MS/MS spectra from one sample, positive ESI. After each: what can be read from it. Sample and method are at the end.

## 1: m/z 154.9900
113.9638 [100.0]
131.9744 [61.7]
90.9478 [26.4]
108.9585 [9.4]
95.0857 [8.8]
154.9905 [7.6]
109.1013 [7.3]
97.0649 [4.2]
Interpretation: Reads as iron adduct ion (FeC4H7N2O+). It comes off at 10.0 min.

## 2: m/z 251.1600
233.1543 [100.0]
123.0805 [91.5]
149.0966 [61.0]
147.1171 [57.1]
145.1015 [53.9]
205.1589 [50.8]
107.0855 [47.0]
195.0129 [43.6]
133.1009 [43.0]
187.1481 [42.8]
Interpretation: Unknown. It comes off at 8.9 min.

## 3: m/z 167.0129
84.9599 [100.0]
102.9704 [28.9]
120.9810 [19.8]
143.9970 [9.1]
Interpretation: Likely inorganic or metal-containing ion. It comes off at 8.9 min.

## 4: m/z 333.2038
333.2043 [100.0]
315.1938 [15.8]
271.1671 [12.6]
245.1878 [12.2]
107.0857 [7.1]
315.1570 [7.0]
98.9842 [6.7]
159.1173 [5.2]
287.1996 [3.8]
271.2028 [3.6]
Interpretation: Ion C18H30NaO4+, likely [M+Na]+ of C18H30O4; structure open. It comes off at 9.4 min.
Peaks:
  107.0857 C8H11+
  159.1173 C12H15+ loss of C6H15NaO4
  245.1878 C15H26NaO+ loss of C3H4O3
  271.1671 C16H24NaO2+ loss of C2H6O2
  271.2028 C17H28NaO+ loss of CH2O3
  315.1938 C18H28NaO3+ loss of H2O
  333.2043 C18H30NaO4+ (precursor)

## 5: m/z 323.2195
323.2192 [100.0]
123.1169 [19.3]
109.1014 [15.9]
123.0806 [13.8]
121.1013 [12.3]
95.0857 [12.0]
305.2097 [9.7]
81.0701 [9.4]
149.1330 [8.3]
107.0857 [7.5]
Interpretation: Neutral losses: H2O to 305.2097. Small ions: 123.1169 C9H15+, 123.0806 C8H11O+, 121.1013 C9H13+, 109.1014 C8H13+, 107.0857 C8H11+, 95.0857 C7H11+, 81.0701 C6H9+. Ranked ion formulas (unconfirmed): C17H32NaO4+ (score 0.30, explains 96%). It comes off at 9.9 min.

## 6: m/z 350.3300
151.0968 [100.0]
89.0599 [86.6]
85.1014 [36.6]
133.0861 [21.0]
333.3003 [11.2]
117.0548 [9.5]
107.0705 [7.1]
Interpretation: Small ions: 133.0861 C6H13O3+, 117.0548 C5H9O3+, 107.0705 C4H11O3+, 89.0599 C4H9O2+, 85.1014 C6H13+. Commonly read as 133.0861 (polyethylene glycol unit), 89.0599 (polyethylene glycol unit), though other structures fit. It comes off at 11.0 min.

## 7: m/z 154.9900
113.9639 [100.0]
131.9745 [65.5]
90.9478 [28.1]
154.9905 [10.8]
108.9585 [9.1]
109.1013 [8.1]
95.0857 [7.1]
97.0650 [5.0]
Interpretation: Reads as iron adduct ion (FeC4H7N2O+). It comes off at 10.1 min.

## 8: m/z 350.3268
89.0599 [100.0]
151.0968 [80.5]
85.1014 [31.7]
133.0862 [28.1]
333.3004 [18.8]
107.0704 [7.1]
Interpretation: Tentatively 2-[2-(2-tridecoxyethoxy)ethoxy]ethanol, CCCCCCCCCCCCCOCCOCCOCCO or a related isomer (C19H40O4, [M+NH4]+). It comes off at 11.1 min.
Peaks:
  85.1014 C6H13+
  107.0704 C4H11O3+
  151.0968 C6H15O4+ loss of C13H29N
  333.3004 C19H41O4+ loss of NH3
Structure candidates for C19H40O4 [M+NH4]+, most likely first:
  2-[2-(2-tridecoxyethoxy)ethoxy]ethanol, CCCCCCCCCCCCCOCCOCCOCCO, p=0.55
  2-[2-[2-(11-methyldodecoxy)ethoxy]ethoxy]ethanol, CC(C)CCCCCCCCCCOCCOCCOCCO, p=0.07
  other, p=0.38

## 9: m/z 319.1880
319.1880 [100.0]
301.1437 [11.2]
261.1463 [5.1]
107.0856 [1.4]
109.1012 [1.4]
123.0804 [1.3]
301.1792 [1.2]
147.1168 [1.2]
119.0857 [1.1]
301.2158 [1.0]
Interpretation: Ion C17H28NaO4+, likely [M+Na]+ of C17H28O4; structure open. It comes off at 9.5 min.

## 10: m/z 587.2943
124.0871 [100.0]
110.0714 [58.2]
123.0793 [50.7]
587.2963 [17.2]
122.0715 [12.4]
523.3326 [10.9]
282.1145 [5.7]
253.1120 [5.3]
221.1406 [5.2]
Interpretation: Small ions: 124.0871 C6H10N3+, 122.0715 C6H8N3+, 110.0714 C5H8N3+. Commonly read as 110.0714 (histidine immonium), though other structures fit. It comes off at 10.0 min.

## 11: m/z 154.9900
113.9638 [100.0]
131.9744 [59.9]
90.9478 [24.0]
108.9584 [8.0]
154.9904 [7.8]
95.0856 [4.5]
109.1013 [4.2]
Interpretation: Reads as iron adduct ion (FeC4H7N2O+). It comes off at 9.7 min.

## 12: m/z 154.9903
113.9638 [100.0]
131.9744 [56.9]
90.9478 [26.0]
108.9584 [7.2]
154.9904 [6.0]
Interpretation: Reads as iron adduct ion (FeC4H7N2O+). It comes off at 9.4 min.

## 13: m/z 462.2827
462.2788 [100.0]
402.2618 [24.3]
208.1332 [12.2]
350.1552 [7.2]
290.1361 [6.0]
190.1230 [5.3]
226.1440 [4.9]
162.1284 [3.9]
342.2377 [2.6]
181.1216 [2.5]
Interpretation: Neutral losses: C2H4O2 to 402.2618. Small ions: 162.1284 C11H16N+. It comes off at 10.9 min.

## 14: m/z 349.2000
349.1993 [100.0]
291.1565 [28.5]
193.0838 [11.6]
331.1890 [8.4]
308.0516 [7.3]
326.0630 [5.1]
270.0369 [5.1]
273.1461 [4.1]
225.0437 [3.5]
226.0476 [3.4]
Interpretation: Ion C18H30NaO5+, likely [M+Na]+ of C18H30O5; structure open. It comes off at 8.9 min.
Peaks:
  193.0838 C9H14NaO3+ loss of C9H16O2
  273.1461 C15H22NaO3+ loss of C3H8O2
  291.1565 C15H24NaO4+ loss of C3H6O
  331.1890 C18H28NaO4+ loss of H2O
  349.1993 C18H30NaO5+ (precursor)

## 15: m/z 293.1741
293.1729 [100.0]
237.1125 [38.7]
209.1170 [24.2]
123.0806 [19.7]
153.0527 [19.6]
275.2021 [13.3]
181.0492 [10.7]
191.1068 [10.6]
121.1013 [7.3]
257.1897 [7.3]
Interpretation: Neutral losses: C4H8 to 237.1125. Ranked ion formulas (unconfirmed): C17H25O4+ (score 0.84, explains 83%). If right, neutral C17H24O4, [M+H]+. Under C17H25O4+: fragments: 237.1125 C13H17O4+, 209.1170 C12H17O3+, 191.1068 C12H15O2+, 181.0492 C9H9O4+, 123.0806 C8H11O+, 121.1013 C9H13+. It comes off at 9.3 min.

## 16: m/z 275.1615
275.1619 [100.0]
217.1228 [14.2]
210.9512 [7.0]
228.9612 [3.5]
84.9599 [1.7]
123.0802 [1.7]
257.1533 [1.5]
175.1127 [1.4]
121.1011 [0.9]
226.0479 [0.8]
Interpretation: Tentative composition C15H24NaO3+. Another ion of the same compound would help confirm this. It comes off at 8.9 min.

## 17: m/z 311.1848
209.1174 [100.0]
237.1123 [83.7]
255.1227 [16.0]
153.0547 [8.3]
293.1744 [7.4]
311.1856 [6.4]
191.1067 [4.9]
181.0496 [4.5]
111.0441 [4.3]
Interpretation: Ion C17H27O5+, likely [M+H]+ of C17H26O5; structure open. It comes off at 9.3 min.
Peaks:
  111.0441 C6H7O2+
  153.0547 C8H9O3+ loss of C9H18O2
  181.0496 C9H9O4+ loss of C8H18O
  191.1067 C12H15O2+ loss of C5H12O3
  209.1174 C12H17O3+ loss of C5H10O2
  237.1123 C13H17O4+ loss of C4H10O
  255.1227 C13H19O5+ loss of C4H8
  293.1744 C17H25O4+ loss of H2O
  311.1856 C17H27O5+ (precursor)

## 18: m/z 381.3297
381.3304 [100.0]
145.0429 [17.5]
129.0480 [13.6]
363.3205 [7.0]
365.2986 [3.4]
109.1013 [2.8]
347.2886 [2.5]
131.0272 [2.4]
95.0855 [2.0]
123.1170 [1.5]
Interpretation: Neutral losses: H2O to 363.3205. Small ions: 123.1170 C9H15+, 109.1013 C8H13+, 95.0855 C7H11+. It comes off at 10.5 min.

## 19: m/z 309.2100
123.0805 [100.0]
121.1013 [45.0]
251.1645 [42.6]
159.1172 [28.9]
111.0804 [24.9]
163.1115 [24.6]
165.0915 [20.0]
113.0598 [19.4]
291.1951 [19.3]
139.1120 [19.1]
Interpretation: Small ions: 159.1172 C12H15+, 121.1013 C9H13+. It comes off at 8.9 min.

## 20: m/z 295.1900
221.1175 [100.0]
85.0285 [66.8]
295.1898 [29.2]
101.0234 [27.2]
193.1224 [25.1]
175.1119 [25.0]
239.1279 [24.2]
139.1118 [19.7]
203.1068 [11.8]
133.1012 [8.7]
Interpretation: Ion C17H27O4+, likely [M+H]+ of C17H26O4; structure open. It comes off at 9.6 min.
Peaks:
  85.0285 C4H5O2+
  101.0234 C4H5O3+ loss of C13H22O
  133.1012 C10H13+ loss of C7H14O4
  139.1118 C9H15O+ loss of C8H12O3
  175.1119 C12H15O+ loss of C5H12O3
  193.1224 C12H17O2+ loss of C5H10O2
  221.1175 C13H17O3+ loss of C4H10O
  239.1279 C13H19O4+ loss of C4H8
  295.1898 C17H27O4+ (precursor)

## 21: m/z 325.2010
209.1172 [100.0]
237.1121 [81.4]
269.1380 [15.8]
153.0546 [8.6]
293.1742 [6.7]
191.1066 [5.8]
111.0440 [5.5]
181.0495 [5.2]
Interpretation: Ion C18H29O5+, likely [M+H]+ of C18H28O5; structure open. It comes off at 10.1 min.
Peaks:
  111.0440 C6H7O2+
  153.0546 C8H9O3+ loss of C10H20O2
  181.0495 C9H9O4+ loss of C9H20O
  191.1066 C12H15O2+ loss of C6H14O3
  209.1172 C12H17O3+ loss of C6H12O2
  237.1121 C13H17O4+ loss of C5H12O
  269.1380 C14H21O5+ loss of C4H8
  293.1742 C17H25O4+ loss of CH4O

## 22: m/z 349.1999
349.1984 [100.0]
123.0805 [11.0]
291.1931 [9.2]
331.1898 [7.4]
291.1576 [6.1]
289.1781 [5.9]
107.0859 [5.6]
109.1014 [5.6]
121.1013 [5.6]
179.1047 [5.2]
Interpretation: Neutral losses: H2O to 331.1898, C2H4O2 to 289.1781. Small ions: 123.0805 C8H11O+, 121.1013 C9H13+, 109.1014 C8H13+, 107.0859 C8H11+. It comes off at 9.4 min.

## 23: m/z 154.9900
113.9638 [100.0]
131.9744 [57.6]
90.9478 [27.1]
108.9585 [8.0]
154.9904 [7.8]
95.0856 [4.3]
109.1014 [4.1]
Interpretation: Reads as iron adduct ion (FeC4H7N2O+). It comes off at 9.9 min.

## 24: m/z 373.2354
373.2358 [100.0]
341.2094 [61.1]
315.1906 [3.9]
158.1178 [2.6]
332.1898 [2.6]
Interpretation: Ion C21H34NaO4+, likely [M+Na]+ of C21H34O4; structure open. It comes off at 10.6 min.
Peaks:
  341.2094 C20H30NaO3+ loss of CH4O
  373.2358 C21H34NaO4+ (precursor)

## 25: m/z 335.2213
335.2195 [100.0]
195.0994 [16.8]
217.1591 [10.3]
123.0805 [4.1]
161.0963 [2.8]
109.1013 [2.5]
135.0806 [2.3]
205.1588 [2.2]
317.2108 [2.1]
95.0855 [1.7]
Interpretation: Neutral losses: H2O to 317.2108. Small ions: 135.0806 C9H11O+, 123.0805 C8H11O+, 109.1013 C8H13+, 95.0855 C7H11+. It comes off at 10.0 min.

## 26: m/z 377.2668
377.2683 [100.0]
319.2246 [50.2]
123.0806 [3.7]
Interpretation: Ion C21H38NaO4+, likely [M+Na]+ of C21H38O4; structure open. It comes off at 10.2 min.
Peaks:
  123.0806 C8H11O+
  319.2246 C18H32NaO3+ loss of C3H6O
  377.2683 C21H38NaO4+ (precursor)

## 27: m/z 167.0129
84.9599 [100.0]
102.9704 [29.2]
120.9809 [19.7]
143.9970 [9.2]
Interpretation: Likely inorganic or metal-containing ion. It comes off at 9.1 min.

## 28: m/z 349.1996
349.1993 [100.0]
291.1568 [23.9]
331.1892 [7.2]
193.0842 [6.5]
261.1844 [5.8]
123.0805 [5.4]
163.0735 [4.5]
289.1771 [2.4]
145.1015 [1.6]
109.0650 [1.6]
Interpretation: Tentative composition C18H30NaO5+. It comes off at 9.0 min.
Peaks:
  109.0650 C7H9O+
  123.0805 C8H11O+
  145.1015 C11H13+
  163.0735 C8H12NaO2+ loss of C10H18O3
  193.0842 C9H14NaO3+ loss of C9H16O2
  261.1844 C17H25O2+ loss of CH5NaO3
  289.1771 C16H26NaO3+ loss of C2H4O2
  291.1568 C15H24NaO4+ loss of C3H6O
  331.1892 C18H28NaO4+ loss of H2O
  349.1993 C18H30NaO5+ (precursor)

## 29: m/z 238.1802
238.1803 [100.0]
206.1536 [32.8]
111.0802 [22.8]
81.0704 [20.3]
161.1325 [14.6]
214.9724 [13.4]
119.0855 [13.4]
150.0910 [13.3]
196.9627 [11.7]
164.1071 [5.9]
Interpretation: Composition C14H24NO2+; not identified further. This scan alone may not settle the call. It comes off at 8.8 min.
Peaks:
  81.0704 C6H9+ loss of C8H15NO2
  111.0802 C7H11O+ loss of C7H13NO
  119.0855 C9H11+ loss of C5H13NO2
  150.0910 C9H12NO+ loss of C5H12O
  161.1325 C12H17+ loss of C2H7NO2
  164.1071 C10H14NO+ loss of C4H10O
  206.1536 C13H20NO+ loss of CH4O
  238.1803 C14H24NO2+ (precursor)

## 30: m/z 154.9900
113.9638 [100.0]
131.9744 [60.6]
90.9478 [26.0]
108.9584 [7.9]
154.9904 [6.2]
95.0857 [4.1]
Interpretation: Reads as iron adduct ion (FeC4H7N2O+). It comes off at 9.6 min.

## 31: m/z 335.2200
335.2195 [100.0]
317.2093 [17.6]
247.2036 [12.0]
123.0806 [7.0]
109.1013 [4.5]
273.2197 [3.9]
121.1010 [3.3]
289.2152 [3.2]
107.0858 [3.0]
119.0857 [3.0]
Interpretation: Ion C18H32NaO4+, likely [M+Na]+ of C18H32O4; structure open. It comes off at 9.7 min.
Peaks:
  107.0858 C8H11+
  109.1013 C8H13+
  119.0857 C9H11+
  121.1010 C9H13+
  123.0806 C8H11O+
  247.2036 C15H28NaO+ loss of C3H4O3
  273.2197 C17H30NaO+ loss of CH2O3
  317.2093 C18H30NaO3+ loss of H2O
  335.2195 C18H32NaO4+ (precursor)

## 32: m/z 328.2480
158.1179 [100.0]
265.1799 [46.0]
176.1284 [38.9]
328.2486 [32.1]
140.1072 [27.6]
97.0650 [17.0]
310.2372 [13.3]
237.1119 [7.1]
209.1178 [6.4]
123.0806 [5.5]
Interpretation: Likely CC(C)CC1NC(=O)CCCCCCCC(C)OC(=O)CC1O or a close isomer (C18H33NO4, [M+H]+). It comes off at 9.0 min.
Peaks:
  97.0650 C6H9O+
  123.0806 C8H11O+
  140.1072 C8H14NO+ loss of C10H20O3
  158.1179 C8H16NO2+ loss of C10H18O2
  176.1284 C8H18NO3+ loss of C10H16O
  265.1799 C16H25O3+ loss of C2H9NO
  310.2372 C18H32NO3+ loss of H2O
  328.2486 C18H34NO4+ (precursor)

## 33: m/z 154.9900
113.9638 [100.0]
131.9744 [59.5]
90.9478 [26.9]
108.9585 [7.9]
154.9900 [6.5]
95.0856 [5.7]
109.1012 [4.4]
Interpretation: Reads as iron adduct ion (FeC4H7N2O+). It comes off at 9.3 min.

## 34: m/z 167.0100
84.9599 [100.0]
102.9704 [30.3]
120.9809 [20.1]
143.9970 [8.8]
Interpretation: Reads as calcium adduct ion (CaC3H8N2O2Na+). It comes off at 8.8 min.

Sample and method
MS platform: Q-Exactive
Run details: material: culture dissolved organic matter; extract: filtered (DOM); run type: medium control
Study: Pseudonitzschia Metabolomes
Tags: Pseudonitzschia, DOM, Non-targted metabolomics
